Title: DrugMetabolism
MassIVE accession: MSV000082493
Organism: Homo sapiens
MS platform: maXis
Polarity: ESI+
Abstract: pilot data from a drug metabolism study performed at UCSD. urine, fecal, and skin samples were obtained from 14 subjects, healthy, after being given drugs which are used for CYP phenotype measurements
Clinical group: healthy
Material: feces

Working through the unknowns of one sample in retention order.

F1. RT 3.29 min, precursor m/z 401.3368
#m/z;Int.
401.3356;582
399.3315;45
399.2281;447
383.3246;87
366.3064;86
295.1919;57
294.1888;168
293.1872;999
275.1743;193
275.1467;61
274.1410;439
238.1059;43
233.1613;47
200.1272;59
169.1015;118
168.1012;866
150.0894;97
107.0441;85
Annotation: Tentative composition C22H45N2O4+. May be an in-source fragment. Some main peaks are unassigned, so the spectrum may be mixed.

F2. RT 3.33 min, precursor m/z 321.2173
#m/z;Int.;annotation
321.2179;432;C18H29N2O3+ precursor
303.2041;38;
262.2049;31;
261.1957;207;C16H25N2O+ (loss of C2H4O2)
197.1347;104;
196.1324;999;C11H18NO2+
194.1182;30;
180.1017;23;
178.1230;46;C11H16NO+
167.0935;23;
136.1087;134;
126.0897;34;
Annotation: Tentative composition C18H29N2O3+. (p = 0.81)

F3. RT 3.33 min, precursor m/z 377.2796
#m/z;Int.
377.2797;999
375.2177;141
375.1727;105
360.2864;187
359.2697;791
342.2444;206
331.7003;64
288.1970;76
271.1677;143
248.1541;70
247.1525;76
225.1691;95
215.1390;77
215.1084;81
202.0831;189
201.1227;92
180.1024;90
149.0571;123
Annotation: Tentative composition C22H37N2O3+.

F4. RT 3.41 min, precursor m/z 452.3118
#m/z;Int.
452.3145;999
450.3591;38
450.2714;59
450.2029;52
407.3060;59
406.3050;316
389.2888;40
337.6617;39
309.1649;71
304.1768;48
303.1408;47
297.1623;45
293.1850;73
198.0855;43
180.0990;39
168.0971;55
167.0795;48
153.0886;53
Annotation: Precursor loses CH2O2 to 406.3050. Ranked ion formulas (unconfirmed): C24H42N3O5+ 0.52. The first would be C24H41N3O5 as [M+H]+. Assuming C24H42N3O5+: peaks explained: 406.3050 C23H40N3O3+, 293.1850 C16H25N2O3+, 198.0855 C8H12N3O3+, 168.0971 C4H14N3O4+, 167.0795 C8H11N2O2+.

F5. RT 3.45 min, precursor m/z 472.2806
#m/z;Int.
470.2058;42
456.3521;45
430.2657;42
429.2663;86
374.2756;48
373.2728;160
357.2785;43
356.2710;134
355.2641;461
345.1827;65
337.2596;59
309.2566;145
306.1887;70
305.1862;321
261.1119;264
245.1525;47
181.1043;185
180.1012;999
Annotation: Ranked ion formulas (unconfirmed): C26H38N3O5+ 0.15.

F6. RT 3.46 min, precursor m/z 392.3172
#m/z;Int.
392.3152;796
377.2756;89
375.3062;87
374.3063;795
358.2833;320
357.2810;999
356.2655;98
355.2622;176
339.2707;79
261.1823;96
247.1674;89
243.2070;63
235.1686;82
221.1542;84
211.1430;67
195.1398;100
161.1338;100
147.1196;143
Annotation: Composition C24H42NO3+; not identified further. This scan alone may not settle the call.

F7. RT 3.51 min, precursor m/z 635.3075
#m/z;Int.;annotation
635.3046;391;C34H43N4O8+ precursor
633.3578;118;
467.2341;116;
466.2319;316;C26H32N3O5+
431.1832;63;C27H27O5+
350.1718;57;
348.1640;355;
347.1608;999;
345.1435;57;C18H21N2O5+
323.1780;120;
305.1957;61;
302.1591;208;
301.1533;954;C17H21N2O3+
181.1068;78;
180.1010;356;C10H14NO2+
177.1131;54;
133.0871;64;
89.0563;119;
Annotation: Tentative composition C34H43N4O8+. (p = 0.55)

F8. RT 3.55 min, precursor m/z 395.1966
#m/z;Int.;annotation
395.1953;500;C23H27N2O4+ precursor
393.2623;67;
393.2222;161;
393.1500;67;
379.2908;158;
376.2952;51;
357.2731;56;
347.1641;49;
291.1588;53;
290.1620;83;
289.1548;999;C16H21N2O3+
258.1090;53;
237.1371;51;C16H17N2+
229.1571;60;C16H21O+
229.1310;97;C14H17N2O+
155.0989;61;
152.0583;61;
107.0450;54;C2H7N2O3+
Annotation: C23H27N2O4+; most likely C23H26N2O4 as [M+H]+. No structure assigned. (p = 0.80)

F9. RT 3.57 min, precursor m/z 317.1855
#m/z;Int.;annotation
317.1867;999;
301.1443;34;
289.1920;44;
288.1459;65;C16H20N2O3+•
258.1674;86;
257.1626;460;C16H21N2O+ (loss of C2H4O2)
244.1626;92;
227.1171;25;C14H15N2O+ (loss of C4H10O2)
206.1430;25;
202.1308;28;
199.1553;26;
180.1009;50;C10H14NO2+
175.0925;26;
165.1270;26;C11H17O+
150.0620;47;
149.0592;337;C9H9O2+
139.0154;30;
123.1227;25;
Annotation: C18H25N2O3+; most likely C18H24N2O3 as [M+H]+. No structure assigned. (p = 0.75)

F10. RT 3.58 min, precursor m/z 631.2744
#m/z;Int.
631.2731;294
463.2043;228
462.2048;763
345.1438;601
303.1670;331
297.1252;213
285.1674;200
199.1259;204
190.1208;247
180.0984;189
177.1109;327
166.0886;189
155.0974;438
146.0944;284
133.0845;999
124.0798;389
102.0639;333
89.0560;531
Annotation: No confident match or formula.

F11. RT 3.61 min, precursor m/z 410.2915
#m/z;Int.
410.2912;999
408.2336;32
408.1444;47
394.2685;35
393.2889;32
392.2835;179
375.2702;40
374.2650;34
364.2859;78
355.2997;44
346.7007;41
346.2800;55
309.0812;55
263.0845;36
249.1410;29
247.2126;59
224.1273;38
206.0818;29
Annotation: Precursor loses CH2O2 to 364.2859.

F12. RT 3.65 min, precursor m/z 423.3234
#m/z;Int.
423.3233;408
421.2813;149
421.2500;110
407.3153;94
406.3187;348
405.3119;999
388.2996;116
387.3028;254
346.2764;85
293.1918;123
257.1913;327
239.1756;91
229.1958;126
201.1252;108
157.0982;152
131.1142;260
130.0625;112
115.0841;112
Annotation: Precursor loses H2O to 405.3119, 2 H2O to 387.3028.

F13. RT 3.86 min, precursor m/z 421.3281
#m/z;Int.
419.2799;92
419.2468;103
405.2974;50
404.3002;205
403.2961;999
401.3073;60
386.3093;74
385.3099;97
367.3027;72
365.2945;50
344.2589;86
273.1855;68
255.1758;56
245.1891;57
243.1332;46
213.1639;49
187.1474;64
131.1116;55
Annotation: Composition C26H45O4+; not identified further. This scan alone may not settle the call. Some main peaks are unassigned, so the spectrum may be mixed.

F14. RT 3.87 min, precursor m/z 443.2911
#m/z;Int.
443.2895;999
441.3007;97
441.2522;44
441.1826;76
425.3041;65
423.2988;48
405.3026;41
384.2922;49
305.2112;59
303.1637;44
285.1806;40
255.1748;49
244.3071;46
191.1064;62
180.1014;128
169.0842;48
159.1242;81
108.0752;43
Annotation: Tentative composition C24H40N2NaO4+. Another ion of the same compound would help confirm this.

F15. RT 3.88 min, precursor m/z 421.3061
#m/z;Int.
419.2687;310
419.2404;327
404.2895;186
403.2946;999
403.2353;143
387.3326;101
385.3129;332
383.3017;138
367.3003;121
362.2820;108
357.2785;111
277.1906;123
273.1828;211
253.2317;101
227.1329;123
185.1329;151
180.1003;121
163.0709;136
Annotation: Tentative composition C24H41N2O4+.

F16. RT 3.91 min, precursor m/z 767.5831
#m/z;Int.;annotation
765.4492;26;
764.4587;23;
391.2829;24;
379.2897;22;
376.2924;68;
375.2940;285;
373.2646;23;
362.2794;21;
358.2832;305;
357.2797;999;C24H37O2+
343.2643;27;
340.2744;23;
339.2695;115;
261.1860;26;
247.1678;24;
195.1345;23;
187.1510;26;
180.0978;31;
Annotation: Tentative composition C48H79O7+. Another ion of the same compound would help confirm this. (p = 0.77)

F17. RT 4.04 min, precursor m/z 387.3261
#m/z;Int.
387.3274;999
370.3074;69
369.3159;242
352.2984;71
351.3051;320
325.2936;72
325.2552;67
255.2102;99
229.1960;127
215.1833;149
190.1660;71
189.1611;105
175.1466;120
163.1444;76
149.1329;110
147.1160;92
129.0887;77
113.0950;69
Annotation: Precursor loses H2O to 369.3159, 2 H2O to 351.3051. Small ions: 149.1329 C11H17+, 147.1160 C11H15+.

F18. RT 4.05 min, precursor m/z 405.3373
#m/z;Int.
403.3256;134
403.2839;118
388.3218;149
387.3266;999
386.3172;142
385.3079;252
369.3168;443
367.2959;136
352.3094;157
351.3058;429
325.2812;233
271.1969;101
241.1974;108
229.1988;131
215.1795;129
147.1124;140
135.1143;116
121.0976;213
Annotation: Tentative composition C26H45O3+.

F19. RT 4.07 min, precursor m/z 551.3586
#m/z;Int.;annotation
551.3625;110;C32H47N4O4+ precursor
549.3813;92;
549.3416;104;
549.3170;96;
548.3411;59;
537.2706;60;
426.2733;130;C25H36N3O3+
424.2581;81;C25H34N3O3+
412.1858;430;
305.1858;228;C17H25N2O3+
303.1717;152;
301.1881;50;C18H25N2O2+
260.1834;165;
259.1792;999;C16H23N2O+
257.1659;69;
180.1012;520;C10H14NO2+
136.1122;72;C9H14N+
121.0914;54;
Annotation: Tentative composition C32H47N4O4+. (p = 0.53)

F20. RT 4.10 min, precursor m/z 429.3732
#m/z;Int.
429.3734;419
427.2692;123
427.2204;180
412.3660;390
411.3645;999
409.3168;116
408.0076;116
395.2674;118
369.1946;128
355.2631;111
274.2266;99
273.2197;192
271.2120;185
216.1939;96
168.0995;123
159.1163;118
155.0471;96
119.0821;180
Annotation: Composition C29H49O2+; not identified further.

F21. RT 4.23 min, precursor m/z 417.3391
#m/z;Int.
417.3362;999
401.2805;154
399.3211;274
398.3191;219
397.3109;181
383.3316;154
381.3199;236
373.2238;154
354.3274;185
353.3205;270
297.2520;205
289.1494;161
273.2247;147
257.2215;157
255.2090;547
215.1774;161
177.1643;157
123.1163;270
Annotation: Precursor loses CH2O2 + H2O to 353.3205. Small ions: 123.1163 C9H15+. Ranked ion formulas (unconfirmed): C27H45O3+ 0.24.

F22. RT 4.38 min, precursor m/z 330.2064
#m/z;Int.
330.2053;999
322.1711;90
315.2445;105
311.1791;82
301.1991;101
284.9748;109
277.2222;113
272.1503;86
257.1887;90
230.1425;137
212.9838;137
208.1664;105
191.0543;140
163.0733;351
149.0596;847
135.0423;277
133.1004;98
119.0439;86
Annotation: Tentative composition C20H28NO3+.

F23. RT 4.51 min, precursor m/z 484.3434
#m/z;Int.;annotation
484.3374;71;C30H46NO4+ precursor
481.2108;116;
469.3257;100;
467.3107;92;C30H43O4+ (loss of NH3)
466.3296;311;C30H44NO3+ (loss of H2O)
449.3270;305;
448.3211;999;C30H42NO2+ (loss of 2 H2O)
440.4698;90;
340.2254;81;C22H30NO2+
339.2675;240;C24H35O+
339.2369;69;
321.2601;73;
314.2231;69;
267.2825;69;
249.1687;69;
241.1898;69;
221.1619;81;
163.1481;73;C12H19+
Annotation: Tentative composition C30H46NO4+. (p = 0.81)

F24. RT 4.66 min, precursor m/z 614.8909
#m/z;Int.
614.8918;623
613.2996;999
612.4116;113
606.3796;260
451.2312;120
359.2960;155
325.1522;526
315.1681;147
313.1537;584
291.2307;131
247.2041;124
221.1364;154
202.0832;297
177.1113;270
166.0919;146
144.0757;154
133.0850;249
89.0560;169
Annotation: Small ions: 144.0757 C5H10N3O2+.

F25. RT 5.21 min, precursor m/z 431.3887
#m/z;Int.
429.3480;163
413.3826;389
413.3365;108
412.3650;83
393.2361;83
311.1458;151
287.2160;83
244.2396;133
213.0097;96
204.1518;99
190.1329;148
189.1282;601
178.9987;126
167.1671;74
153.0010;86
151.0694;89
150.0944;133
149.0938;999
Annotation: Tentative composition C29H51O2+. This scan alone may not settle the call. Some main peaks are unassigned, so the spectrum may be mixed.
